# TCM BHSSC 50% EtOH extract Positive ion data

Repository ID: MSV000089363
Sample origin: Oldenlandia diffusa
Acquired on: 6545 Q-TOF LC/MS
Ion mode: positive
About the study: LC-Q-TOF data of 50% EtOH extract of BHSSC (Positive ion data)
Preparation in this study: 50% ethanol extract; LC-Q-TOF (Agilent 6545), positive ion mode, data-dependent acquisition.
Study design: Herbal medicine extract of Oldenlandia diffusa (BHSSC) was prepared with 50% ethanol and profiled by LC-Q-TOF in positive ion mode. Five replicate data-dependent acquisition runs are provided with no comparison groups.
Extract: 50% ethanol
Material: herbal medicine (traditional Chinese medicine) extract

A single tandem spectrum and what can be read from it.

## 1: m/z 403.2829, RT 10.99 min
105.070 (310, C8H9+), 107.085 (545, C8H11+), 108.042 (133), 109.065 (657, C7H9O+), 109.102 (628, C8H13+), 111.045 (78), 119.085 (725, C9H11+), 123.079 (438, C8H11O+), 123.116 (155, C9H15+), 133.101 (999), 135.115 (233), 137.058 (120, C8H9O2+), 137.095 (97, C9H13O+), 139.000 (182), 144.091 (205), 147.118 (94), 159.113 (313), 160.078 (149), 162.088 (43), 167.104 (128), 170.111 (267), 172.083 (246), 173.098 (150), 173.132 (168, C13H17+), 194.116 (227), 196.091 (143), 197.133 (209, C15H17+), 197.871 (153), 235.145 (32), 265.200 (73), 315.049 (84)
Annotation: Ion formula probably C25H39O4+.
